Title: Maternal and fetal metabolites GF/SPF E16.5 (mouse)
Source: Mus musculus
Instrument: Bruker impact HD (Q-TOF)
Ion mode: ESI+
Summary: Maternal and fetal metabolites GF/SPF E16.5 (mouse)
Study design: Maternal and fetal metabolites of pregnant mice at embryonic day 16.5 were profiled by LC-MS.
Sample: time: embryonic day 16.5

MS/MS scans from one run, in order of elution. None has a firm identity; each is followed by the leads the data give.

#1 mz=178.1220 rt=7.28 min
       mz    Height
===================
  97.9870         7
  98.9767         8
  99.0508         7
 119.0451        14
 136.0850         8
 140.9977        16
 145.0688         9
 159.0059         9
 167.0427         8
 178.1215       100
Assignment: Best ion formula, uncertain: C11H16NO+. This scan alone may not settle the call.

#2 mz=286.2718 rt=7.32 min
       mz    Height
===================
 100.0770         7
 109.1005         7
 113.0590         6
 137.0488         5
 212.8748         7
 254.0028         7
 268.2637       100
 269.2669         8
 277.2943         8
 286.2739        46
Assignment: Likely formula C17H35NO2 ([M+H]+, ion C17H36NO2+). This scan alone may not settle the call.
Assigned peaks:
109.1005 C8H13+
113.0590 C6H9O2+
268.2637 C17H34NO+ loss of H2O
286.2739 C17H36NO2+ (precursor)

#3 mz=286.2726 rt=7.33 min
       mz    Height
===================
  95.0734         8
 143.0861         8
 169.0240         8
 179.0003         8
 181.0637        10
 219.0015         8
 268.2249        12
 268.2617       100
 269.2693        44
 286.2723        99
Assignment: Likely formula C17H35NO2 ([M+H]+, ion C17H36NO2+).
Assigned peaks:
268.2617 C17H34NO+ loss of H2O
286.2723 C17H36NO2+ (precursor)

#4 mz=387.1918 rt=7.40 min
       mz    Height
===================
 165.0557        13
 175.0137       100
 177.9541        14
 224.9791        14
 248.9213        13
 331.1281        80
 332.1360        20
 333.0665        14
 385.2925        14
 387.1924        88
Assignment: Likely formula C21H26N2O5 ([M+H]+, ion C21H27N2O5+).
Assigned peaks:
165.0557 C12H7N+•
331.1281 C17H19N2O5+ loss of C4H8
332.1360 C17H20N2O5+•
387.1924 C21H27N2O5+ (precursor)

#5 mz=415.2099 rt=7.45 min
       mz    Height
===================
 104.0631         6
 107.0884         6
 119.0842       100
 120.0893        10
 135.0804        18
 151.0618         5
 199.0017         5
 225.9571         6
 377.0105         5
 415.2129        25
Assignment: Best ion formula, uncertain: C22H32NaO6+.
Assigned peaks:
119.0842 C9H11+
135.0804 C9H11O+
Structure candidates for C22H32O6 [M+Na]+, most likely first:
0.43 CC(=O)OC1(C)C(OC(=O)C2(C)OC2C)CCC2(C)CC(=O)C(=C(C)C)CC21
0.57 none of these

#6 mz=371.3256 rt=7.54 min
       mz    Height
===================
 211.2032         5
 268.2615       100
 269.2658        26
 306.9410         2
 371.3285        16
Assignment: Best ion formula, uncertain: C21H43N2O3+. This scan alone may not settle the call.
Assigned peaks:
268.2615 C17H34NO+
371.3285 C21H43N2O3+ (precursor)

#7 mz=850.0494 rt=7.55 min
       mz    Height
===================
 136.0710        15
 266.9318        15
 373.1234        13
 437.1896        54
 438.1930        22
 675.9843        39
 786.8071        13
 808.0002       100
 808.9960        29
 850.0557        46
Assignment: Mass differences fit C3H6 to 808.0002. No formula scored well. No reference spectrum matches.

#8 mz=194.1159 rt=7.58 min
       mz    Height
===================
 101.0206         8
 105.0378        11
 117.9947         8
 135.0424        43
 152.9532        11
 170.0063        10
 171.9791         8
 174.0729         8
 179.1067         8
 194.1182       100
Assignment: Best ion formula, uncertain: C11H16NO2+. This scan alone may not settle the call.

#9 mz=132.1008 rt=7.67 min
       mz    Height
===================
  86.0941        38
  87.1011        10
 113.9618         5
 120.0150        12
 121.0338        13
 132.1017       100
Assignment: Best ion formula, uncertain: C6H14NO2+. This scan alone may not settle the call.

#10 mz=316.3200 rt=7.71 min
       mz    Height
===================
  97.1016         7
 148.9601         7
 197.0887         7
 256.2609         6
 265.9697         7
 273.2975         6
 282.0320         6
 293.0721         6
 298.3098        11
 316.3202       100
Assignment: Best ion formula, uncertain: C19H42NO2+.

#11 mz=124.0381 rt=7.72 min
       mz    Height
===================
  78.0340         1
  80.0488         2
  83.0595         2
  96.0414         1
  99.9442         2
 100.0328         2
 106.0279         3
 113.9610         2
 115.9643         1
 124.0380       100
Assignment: Likely formula C6H5NO2 ([M+H]+, ion C6H6NO2+).

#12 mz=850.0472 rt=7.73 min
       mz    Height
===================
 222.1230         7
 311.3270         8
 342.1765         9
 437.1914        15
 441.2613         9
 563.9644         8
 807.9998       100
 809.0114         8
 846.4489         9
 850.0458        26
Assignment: Mass differences fit C3H6 to 807.9998. No formula scored well. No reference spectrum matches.

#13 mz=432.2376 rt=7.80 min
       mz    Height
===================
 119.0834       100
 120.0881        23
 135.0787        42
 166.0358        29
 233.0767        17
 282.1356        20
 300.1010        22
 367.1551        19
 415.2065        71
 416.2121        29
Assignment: Best ion formula, uncertain: C24H34NO6+. This spectrum alone may not be enough to confirm it. Some main peaks are unassigned, so the spectrum may be mixed.

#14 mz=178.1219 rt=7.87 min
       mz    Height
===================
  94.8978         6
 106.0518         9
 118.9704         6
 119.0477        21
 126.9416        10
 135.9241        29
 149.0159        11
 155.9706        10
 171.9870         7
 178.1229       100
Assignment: Best ion formula, uncertain: C11H16NO+. This scan alone may not settle the call.

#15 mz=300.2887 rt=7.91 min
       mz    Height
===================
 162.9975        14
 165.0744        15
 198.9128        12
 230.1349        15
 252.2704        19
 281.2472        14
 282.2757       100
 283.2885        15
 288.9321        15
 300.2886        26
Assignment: Likely formula C18H37NO2 ([M+H]+, ion C18H38NO2+).

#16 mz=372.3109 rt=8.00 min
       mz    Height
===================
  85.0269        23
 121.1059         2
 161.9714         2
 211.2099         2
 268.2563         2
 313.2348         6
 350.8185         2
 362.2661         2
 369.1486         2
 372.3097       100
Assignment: The ion is C21H42NO4+.

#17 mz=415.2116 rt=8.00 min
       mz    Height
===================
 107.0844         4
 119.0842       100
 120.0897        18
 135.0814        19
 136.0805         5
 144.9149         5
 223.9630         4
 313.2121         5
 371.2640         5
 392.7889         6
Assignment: Likely formula C24H30O6 ([M+H]+, ion C24H31O6+).
Assigned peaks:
107.0844 C8H11+
119.0842 C9H11+

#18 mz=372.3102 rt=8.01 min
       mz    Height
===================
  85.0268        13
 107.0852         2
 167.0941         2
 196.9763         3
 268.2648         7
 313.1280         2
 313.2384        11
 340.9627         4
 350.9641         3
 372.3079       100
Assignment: Best ion formula, uncertain: C21H42NO4+.

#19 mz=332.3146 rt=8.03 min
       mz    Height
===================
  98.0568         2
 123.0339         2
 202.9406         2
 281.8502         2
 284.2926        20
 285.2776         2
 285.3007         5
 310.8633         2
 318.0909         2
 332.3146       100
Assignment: Best ion formula, uncertain: C19H42NO3+.
Assigned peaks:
284.2926 C18H38NO+ loss of CH4O2
285.2776 C18H37O2+ loss of CH5NO
332.3146 C19H42NO3+ (precursor)

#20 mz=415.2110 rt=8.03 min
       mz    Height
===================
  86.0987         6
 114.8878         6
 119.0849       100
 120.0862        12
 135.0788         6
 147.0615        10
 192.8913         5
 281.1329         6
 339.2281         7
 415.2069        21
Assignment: Likely formula C24H30O6 ([M+H]+, ion C24H31O6+).
Assigned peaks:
119.0849 C9H11+
281.1329 C22H17+
415.2069 C24H31O6+ (precursor)

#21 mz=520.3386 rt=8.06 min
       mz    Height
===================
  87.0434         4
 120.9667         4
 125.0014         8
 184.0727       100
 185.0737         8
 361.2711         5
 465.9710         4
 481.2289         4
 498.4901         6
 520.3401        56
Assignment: Likely formula C26H50NO7P ([M+H]+, ion C26H51NO7P+).
Assigned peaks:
184.0727 C5H15NO4P+
361.2711 C23H37O3+
520.3401 C26H51NO7P+ (precursor)

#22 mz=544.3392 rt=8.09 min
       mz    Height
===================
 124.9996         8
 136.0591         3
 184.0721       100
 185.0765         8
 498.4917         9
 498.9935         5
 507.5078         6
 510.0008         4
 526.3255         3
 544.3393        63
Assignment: Likely formula C28H50NO7P ([M+H]+, ion C28H51NO7P+). This scan alone may not settle the call.
Assigned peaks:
124.9996 C2H6O4P+
184.0721 C5H15NO4P+
544.3393 C28H51NO7P+ (precursor)

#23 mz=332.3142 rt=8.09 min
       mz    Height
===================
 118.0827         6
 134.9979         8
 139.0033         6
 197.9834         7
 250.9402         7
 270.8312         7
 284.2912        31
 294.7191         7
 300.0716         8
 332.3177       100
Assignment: The ion is C19H42NO3+. This scan alone may not settle the call.

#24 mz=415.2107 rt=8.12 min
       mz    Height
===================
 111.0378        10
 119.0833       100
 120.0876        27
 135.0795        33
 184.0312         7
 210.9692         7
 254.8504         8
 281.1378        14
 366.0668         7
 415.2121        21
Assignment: Likely formula C24H30O6 ([M+H]+, ion C24H31O6+). Some main peaks are unassigned, so the spectrum may be mixed.

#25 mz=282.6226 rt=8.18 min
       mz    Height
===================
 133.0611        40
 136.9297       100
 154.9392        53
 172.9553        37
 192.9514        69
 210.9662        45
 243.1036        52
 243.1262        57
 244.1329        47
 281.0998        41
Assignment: No formula scored well. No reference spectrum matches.

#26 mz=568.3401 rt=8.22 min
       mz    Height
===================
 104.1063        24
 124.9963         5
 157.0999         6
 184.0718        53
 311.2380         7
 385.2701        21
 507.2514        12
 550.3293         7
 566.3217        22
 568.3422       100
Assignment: Likely formula C30H50NO7P ([M+H]+, ion C30H51NO7P+).
Assigned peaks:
104.1063 C5H14NO+
157.0999 C12H13+
184.0718 C5H15NO4P+
311.2380 C22H31O+
550.3293 C30H49NO6P+ loss of H2O
568.3422 C30H51NO7P+ (precursor)

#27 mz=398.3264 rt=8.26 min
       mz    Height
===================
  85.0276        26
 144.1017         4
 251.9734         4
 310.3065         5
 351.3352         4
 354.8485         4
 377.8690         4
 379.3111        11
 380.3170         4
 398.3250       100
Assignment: Best ion formula, uncertain: C23H44NO4+.

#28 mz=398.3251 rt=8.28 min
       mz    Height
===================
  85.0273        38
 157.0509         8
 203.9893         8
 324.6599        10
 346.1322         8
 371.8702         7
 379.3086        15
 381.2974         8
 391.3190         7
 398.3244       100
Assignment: Best ion formula, uncertain: C23H44NO4+.

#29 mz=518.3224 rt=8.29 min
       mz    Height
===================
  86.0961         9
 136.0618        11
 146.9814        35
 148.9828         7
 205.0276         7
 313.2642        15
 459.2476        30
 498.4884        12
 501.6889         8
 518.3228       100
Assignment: Tentatively the lipid PC O-16:0 (C24H50NO7P, [M+Na]+).

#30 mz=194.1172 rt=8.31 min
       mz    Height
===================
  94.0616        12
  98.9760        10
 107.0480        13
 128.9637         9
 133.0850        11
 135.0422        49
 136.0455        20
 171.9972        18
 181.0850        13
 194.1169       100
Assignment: The ion is C11H16NO2+. Some main peaks are unassigned, so the spectrum may be mixed.

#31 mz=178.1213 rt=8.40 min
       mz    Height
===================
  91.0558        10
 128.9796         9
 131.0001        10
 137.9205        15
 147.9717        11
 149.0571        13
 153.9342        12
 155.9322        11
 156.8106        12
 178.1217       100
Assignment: Best ion formula, uncertain: C11H16NO+. This scan alone may not settle the call.

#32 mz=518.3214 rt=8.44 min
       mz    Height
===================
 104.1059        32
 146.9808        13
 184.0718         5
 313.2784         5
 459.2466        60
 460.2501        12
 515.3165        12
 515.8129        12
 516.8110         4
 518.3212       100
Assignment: Probably LPC 16:0, C24H50NO7P, as [M+Na]+.
Assigned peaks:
104.1059 C5H14NO+
146.9808 C2H5NaO4P+
459.2466 C21H41NaO7P+ loss of C3H9N
518.3212 C24H50NNaO7P+ (precursor)

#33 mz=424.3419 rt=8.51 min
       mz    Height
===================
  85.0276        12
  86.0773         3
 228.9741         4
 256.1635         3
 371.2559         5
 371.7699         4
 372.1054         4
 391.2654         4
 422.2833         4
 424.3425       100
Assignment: Best ion formula, uncertain: C25H46NO4+.

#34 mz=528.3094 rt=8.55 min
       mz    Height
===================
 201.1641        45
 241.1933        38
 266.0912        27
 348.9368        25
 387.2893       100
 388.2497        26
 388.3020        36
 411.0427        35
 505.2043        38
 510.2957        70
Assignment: Mass differences fit H2O to 510.2957, C2H8NO4P to 387.2893. Ranked ion formulas (unconfirmed): C27H47NO7P+ 0.66. Top candidate: [M+H]+ of C27H46NO7P. Assuming C27H47NO7P+: fragments: 510.2957 C27H45NO6P+, 388.2497 C23H34NO4+, 387.2893 C25H39O3+, 241.1933 C18H25+, 201.1641 C15H21+. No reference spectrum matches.
